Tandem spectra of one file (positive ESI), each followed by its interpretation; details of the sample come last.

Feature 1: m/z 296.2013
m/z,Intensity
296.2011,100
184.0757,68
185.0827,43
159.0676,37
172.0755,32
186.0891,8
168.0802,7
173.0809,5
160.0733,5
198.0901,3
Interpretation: Ranked ion formulas (unconfirmed): C20H26NO+ 0.77. The first would be C20H25NO as [M+H]+. Assuming C20H26NO+: fragment formulas: 198.0901 C13H12NO+, 184.0757 C12H10NO+, 172.0755 C11H10NO+, 168.0802 C12H10N+. RT 7.5 min.

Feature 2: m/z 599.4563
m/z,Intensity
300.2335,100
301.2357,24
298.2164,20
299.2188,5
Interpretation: Ion formula C40H59N2O2+; adduct and structure open. This ion alone may not settle the call. RT 8.1 min.

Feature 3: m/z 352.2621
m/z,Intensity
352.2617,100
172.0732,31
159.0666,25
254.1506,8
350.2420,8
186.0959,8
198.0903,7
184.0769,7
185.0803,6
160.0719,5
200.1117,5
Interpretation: Best ion formula, uncertain: C24H34NO+. The call may need more than this one scan. RT 8.8 min.

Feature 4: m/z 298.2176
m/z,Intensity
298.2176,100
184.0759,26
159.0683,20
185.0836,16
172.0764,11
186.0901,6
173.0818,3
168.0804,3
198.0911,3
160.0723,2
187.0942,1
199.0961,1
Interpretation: Ranked ion formulas (unconfirmed): C20H28NO+ 0.69. The first would be C20H27NO as [M+H]+. Assuming C20H28NO+: fragments: 198.0911 C13H12NO+, 186.0901 C12H12NO+, 184.0759 C12H10NO+, 168.0804 C12H10N+. RT 8.1 min.

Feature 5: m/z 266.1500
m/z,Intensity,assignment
266.1498,100,C16H21NNaO+ (precursor)
159.0667,58,
198.0914,25,
172.0746,13,C11H10NO+ loss of C5H11Na
160.0692,9,
183.0665,8,
199.0961,7,
Interpretation: Likely HHQ, CCCCCCCc1cc(=O)c2ccccc2[nH]1 (C16H21NO, [M+Na]+). This ion alone may not settle the call. RT 6.2 min.

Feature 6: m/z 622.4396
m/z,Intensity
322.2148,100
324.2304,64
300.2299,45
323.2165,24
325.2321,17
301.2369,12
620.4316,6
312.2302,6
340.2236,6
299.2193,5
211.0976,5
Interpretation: Ranked ion formulas (unconfirmed): C34H60N3O7+ 0.22. RT 8.2 min.

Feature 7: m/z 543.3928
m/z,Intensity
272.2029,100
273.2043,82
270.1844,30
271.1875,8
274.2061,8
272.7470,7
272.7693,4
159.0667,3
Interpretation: Best ion formula, uncertain: C36H51N2O2+. This scan alone may not settle the call. RT 7.2 min.

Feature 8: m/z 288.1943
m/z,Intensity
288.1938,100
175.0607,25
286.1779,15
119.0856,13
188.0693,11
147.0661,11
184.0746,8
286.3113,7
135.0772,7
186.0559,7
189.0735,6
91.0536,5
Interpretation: Ranked ion formulas (unconfirmed): C18H26NO2+ 0.78. The first would be C18H25NO2 as [M+H]+. Assuming C18H26NO2+: fragment formulas: 188.0693 C11H10NO2+, 119.0856 C9H11+, 91.0536 C7H7+. RT 9.4 min.

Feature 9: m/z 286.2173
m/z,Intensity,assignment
286.2171,100,C19H28NO+ (precursor)
159.0677,14,
172.0754,12,C11H10NO+
173.0805,2,
284.1989,2,
186.0904,2,C12H12NO+
160.0728,2,
184.0767,1,
Interpretation: [M+H]+ of C19H27NO; a weak lead is 2-Decyl-1H-quinolin-4-one, CCCCCCCCCCc1cc(=O)c2ccccc2[nH]1 or something close to it. Likely class: Quinolines and derivatives. RT 7.5 min.
Candidates for C19H27NO [M+H]+, with the chance of each: 2-Decyl-1H-quinolin-4-one, CCCCCCCCCCc1cc(=O)c2ccccc2[nH]1: 0.54; none of these: 0.46

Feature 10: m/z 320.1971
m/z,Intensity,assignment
320.1979,100,C20H27NNaO+ (precursor)
172.0744,16,C11H10NO+
159.0682,16,
173.0818,6,C11H11NO+•
198.0863,5,
184.0705,5,
Interpretation: [M+Na]+ of C20H27NO; a weak lead is CCCCCCCCC=CCc1cc(=O)c2ccccc2[nH]1 or something close to it. Likely class: Quinolines and derivatives. This ion alone may not settle the call. RT 7.6 min.

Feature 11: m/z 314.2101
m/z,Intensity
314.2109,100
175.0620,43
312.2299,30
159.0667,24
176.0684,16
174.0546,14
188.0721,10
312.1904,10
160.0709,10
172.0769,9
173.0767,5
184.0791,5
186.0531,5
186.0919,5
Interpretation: Best ion formula, uncertain: C20H28NO2+. This ion alone may not settle the call. RT 8.3 min.

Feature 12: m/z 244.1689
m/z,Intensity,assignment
244.1689,100,C16H22NO+ (precursor)
159.0673,25,
175.0621,7,
173.0818,7,C11H11NO+•
172.0779,6,
Interpretation: Tentatively HHQ, CCCCCCCc1cc(=O)c2ccccc2[nH]1 (C16H21NO, [M+H]+). Likely class: Quinolines and derivatives. RT 6.8 min.
Candidates for C16H21NO [M+H]+, with the chance of each: HHQ, CCCCCCCc1cc(=O)c2ccccc2[nH]1: 0.69; 2-(5-methylhexyl)-1H-quinolin-4-one, CC(C)CCCCc1cc(=O)c2ccccc2[nH]1: 0.15; none of these: 0.16

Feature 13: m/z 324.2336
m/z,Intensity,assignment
324.2335,100,C22H30NO+ (precursor)
159.0682,31,
172.0757,22,C11H10NO+
173.0819,5,
198.0906,5,C13H12NO+
160.0722,4,
184.0748,3,C12H10NO+
186.0902,3,C12H12NO+
199.0969,2,
212.1057,2,C14H14NO+
185.0829,2,
226.1206,1,C15H16NO+ loss of C7H14
200.1066,1,C13H14NO+
158.0589,1,
214.1239,1,
Interpretation: Best ion formula, uncertain: C22H30NO+. RT 7.9 min.

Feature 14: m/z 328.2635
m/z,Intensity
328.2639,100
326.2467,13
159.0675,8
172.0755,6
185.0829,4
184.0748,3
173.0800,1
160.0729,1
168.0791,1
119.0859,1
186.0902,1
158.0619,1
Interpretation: Ion formula C22H34NO+; adduct and structure open. RT 9.1 min.

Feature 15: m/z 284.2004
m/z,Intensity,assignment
159.0677,100,
284.1991,66,C19H26NO+ (precursor)
172.0740,33,C11H10NO+
184.0750,25,C12H10NO+
175.0593,24,
185.0836,23,C12H11NO+•
186.0872,18,
173.0835,15,C11H11NO+•
212.1111,13,
198.0871,12,
186.0571,12,
160.0722,11,
188.0679,11,
158.0575,8,
Interpretation: Ion C19H26NO+, likely [M+H]+ of C19H25NO; structure open. RT 7.8 min.
Candidates for C19H25NO [M+H]+, with the chance of each: CCCCCCCC=CCc1cc(=O)c2ccccc2[nH]1 (in silico): 0.10; none of these: 0.90

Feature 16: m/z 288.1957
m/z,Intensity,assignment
288.1953,100,C18H26NO2+ (precursor)
286.2150,36,
175.0624,31,C10H9NO2+•
159.0661,9,
188.0697,6,C11H10NO2+
176.0677,5,
172.0748,3,C11H10NO+
189.0754,3,
202.0858,2,C12H12NO2+ loss of C6H14
147.0662,2,
160.0734,2,
130.0633,1,
200.1040,1,
Interpretation: Ion formula C18H26NO2+; adduct and structure open. Likely class: Quinolines and derivatives. RT 7.8 min.

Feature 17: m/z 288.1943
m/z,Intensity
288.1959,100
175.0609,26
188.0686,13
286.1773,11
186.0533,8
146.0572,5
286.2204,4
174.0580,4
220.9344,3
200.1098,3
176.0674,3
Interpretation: Ion formula C18H26NO2+; adduct and structure open. RT 8.4 min.

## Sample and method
Study organism: Mus musculus
Instrument: maXis 4G
Sample: material: microbial isolate extract
Dataset: Subset of metabolome from diseased human lung for protocol example
Tags: diseased human lung metabolome
Repository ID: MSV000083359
